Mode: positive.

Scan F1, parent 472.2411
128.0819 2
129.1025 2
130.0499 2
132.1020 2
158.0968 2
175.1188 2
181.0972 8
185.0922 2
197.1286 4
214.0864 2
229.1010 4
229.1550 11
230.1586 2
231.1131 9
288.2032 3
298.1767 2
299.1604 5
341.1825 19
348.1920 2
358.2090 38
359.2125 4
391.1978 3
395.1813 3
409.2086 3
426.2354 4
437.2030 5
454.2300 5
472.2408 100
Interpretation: Ion formula probably C20H34N5O8+. This scan alone may not settle the call. Estimated probability 0.71. Retention 117 s.
Annotated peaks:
472.2408: C20H34N5O8+ precursor
454.2300: C20H32N5O7+ loss of H2O
437.2030: C20H29N4O7+ loss of H2O + NH3
426.2354: C19H32N5O6+ loss of CH2O2
409.2086: C19H29N4O6+ loss of CH5NO2
395.1813: C19H27N2O7+ loss of CH7N3O
391.1978: C19H27N4O5+ loss of CH7NO3
358.2090: C15H28N5O5+
348.1920: C18H26N3O4+
341.1825: C15H25N4O5+
299.1604: C14H23N2O5+
298.1767: C14H24N3O4+
288.2032: C12H26N5O3+
231.1131: C13H15N2O2+
229.1550: C11H21N2O3+
214.0864: C13H12NO2+
197.1286: C10H17N2O2+
185.0922: C8H13N2O3+
181.0972: C9H13N2O2+
175.1188: C6H15N4O2+
158.0968: C11H12N+
132.1020: C6H14NO2+
130.0499: C5H8NO3+
129.1025: C6H13N2O+
128.0819: C5H10N3O+

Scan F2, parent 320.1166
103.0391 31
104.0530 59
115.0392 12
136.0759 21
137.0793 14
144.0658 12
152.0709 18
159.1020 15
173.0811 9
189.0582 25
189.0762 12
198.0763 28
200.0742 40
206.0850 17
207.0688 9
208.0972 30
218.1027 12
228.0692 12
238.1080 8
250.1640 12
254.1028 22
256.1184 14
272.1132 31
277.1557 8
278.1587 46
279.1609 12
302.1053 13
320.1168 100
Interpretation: Neutral losses: H2O to 302.1053, CH4S to 272.1132. Fragments with one fitting formula: 173.0811 C8H13O4+, 159.1020 C8H15O3+, 152.0709 C8H10NO2+, 144.0658 C6H10NO3+, 136.0759 C8H10NO+, 115.0392 C5H7O3+, 103.0391 C4H7O3+. Possible markers: 136.0759 (tyrosine immonium). Retention 132 s.

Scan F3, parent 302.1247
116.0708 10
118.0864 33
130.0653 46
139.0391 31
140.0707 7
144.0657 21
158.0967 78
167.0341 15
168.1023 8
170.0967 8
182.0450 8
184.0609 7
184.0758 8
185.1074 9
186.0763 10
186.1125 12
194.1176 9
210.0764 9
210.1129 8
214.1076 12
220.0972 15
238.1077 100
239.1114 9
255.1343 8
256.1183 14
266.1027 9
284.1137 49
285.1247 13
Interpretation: Likely formula C13H19NO7 ([M+H]+, ion C13H20NO7+). Estimated probability 0.88. Retention 120 s.
Annotated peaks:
284.1137: C13H18NO6+ loss of H2O
266.1027: C13H16NO5+ loss of 2 H2O
256.1183: C12H18NO5+ loss of CH2O2
238.1077: C12H16NO4+ loss of CH2O2 + H2O
220.0972: C12H14NO3+ loss of CH6O4
214.1076: C10H16NO4+ loss of C3H4O3
210.1129: C11H16NO3+ loss of C2H4O4
210.0764: C10H12NO4+ loss of C3H8O3
194.1176: C11H16NO2+
186.1125: C9H16NO3+
186.0763: C8H12NO4+
184.0758: C12H10NO+
184.0609: C8H10NO4+
182.0450: C8H8NO4+
170.0967: C12H12N+
168.1023: C9H14NO2+
167.0341: C8H7O4+
158.0967: C11H12N+
144.0657: C6H10NO3+
140.0707: C7H10NO2+
139.0391: C7H7O3+
130.0653: C9H8N+
118.0864: C5H12NO2+
116.0708: C5H10NO2+

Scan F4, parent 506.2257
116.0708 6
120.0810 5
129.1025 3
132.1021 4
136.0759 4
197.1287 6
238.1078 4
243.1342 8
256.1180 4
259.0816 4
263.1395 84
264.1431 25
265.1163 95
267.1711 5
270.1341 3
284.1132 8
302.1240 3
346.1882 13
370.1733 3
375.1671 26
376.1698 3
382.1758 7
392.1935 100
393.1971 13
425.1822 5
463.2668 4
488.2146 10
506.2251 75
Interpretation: Ion formula probably C23H32N5O8+. Estimated probability 0.56. Retention 128 s.
Annotated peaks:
506.2251: C23H32N5O8+ precursor
488.2146: C23H30N5O7+ loss of H2O
425.1822: C22H25N4O5+ loss of CH7NO3
392.1935: C18H26N5O5+
382.1758: C21H24N3O4+
375.1671: C18H23N4O5+
346.1882: C17H24N5O3+
284.1132: C13H18NO6+
267.1711: C14H23N2O3+
263.1395: C14H19N2O3+
259.0816: C11H15O7+
243.1342: C11H19N2O4+
197.1287: C10H17N2O2+
136.0759: C8H10NO+
120.0810: C8H10N+
116.0708: C5H10NO2+

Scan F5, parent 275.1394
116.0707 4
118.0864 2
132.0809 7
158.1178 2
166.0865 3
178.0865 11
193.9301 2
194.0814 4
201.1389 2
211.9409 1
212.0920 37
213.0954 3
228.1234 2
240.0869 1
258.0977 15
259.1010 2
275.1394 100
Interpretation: Ion formula probably C15H19N2O3+. This scan alone may not settle the call. Retention 130 s.

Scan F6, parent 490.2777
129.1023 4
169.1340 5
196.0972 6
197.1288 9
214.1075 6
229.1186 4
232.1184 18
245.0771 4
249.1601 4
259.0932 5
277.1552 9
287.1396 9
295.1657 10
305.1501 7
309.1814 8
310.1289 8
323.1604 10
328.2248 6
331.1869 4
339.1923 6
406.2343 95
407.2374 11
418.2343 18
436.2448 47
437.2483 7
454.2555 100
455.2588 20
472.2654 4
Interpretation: Ion formula probably C22H40N3O9+. This scan alone may not settle the call. Estimated probability 0.57. Retention 131 s.
Annotated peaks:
472.2654: C22H38N3O8+ loss of H2O
454.2555: C22H36N3O7+ loss of 2 H2O
436.2448: C22H34N3O6+ loss of 3 H2O
418.2343: C22H32N3O5+ loss of H8O4
406.2343: C21H32N3O5+ loss of CH8O4
339.1923: C17H27N2O5+
331.1869: C15H27N2O6+
309.1814: C16H25N2O4+
295.1657: C15H23N2O4+
259.0932: C10H15N2O6+
249.1601: C14H21N2O2+
245.0771: C9H13N2O6+
232.1184: C10H18NO5+
229.1186: C10H17N2O4+
214.1075: C10H16NO4+
197.1288: C10H17N2O2+
196.0972: C10H14NO3+
169.1340: C9H17N2O+
129.1023: C6H13N2O+

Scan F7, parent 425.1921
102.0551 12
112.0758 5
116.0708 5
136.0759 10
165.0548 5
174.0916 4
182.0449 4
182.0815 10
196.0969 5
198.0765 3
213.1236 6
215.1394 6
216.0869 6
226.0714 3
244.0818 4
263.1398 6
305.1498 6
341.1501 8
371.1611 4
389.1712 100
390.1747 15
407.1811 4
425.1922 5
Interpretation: Likely formula C20H28N2O8 ([M+H]+, ion C20H29N2O8+). Estimated probability 0.88. Retention 121 s.
Structure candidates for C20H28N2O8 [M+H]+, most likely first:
O=C(O)C(Cc1ccccc1)NC(=O)C1CCCN1CC(=O)C(O)C(O)C(O)CO (in silico) (0.07)
O=C(O)C(Cc1ccccc1)NC(=O)C1CCCN1CC1(O)OC(CO)C(O)C1O (in silico) (0.06)
something else (0.87)
Annotated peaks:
425.1922: C20H29N2O8+ precursor
389.1712: C20H25N2O6+ loss of 2 H2O
341.1501: C19H21N2O4+ loss of CH8O4
305.1498: C16H21N2O4+
263.1398: C14H19N2O3+
244.0818: C10H14NO6+
216.0869: C9H14NO5+
215.1394: C10H19N2O3+
213.1236: C10H17N2O3+
196.0969: C10H14NO3+
182.0815: C9H12NO3+
174.0916: C11H12NO+
165.0548: C9H9O3+
136.0759: C8H10NO+
116.0708: C5H10NO2+
112.0758: C6H10NO+
102.0551: C4H8NO2+

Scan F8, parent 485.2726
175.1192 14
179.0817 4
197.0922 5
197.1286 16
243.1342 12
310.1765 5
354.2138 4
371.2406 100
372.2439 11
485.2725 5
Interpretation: No annotation. Retention 119 s.

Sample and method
Species: Streptomyces sp. OK210
Mass spectrometer: Q Exactive
Extract: methanol-water (1:1)
Material: culture supernatant
Method: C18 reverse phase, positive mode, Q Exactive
Strain: Streptomyces sp. OK210
Medium: R2A
Project: Populus trees 153 microbial isolates
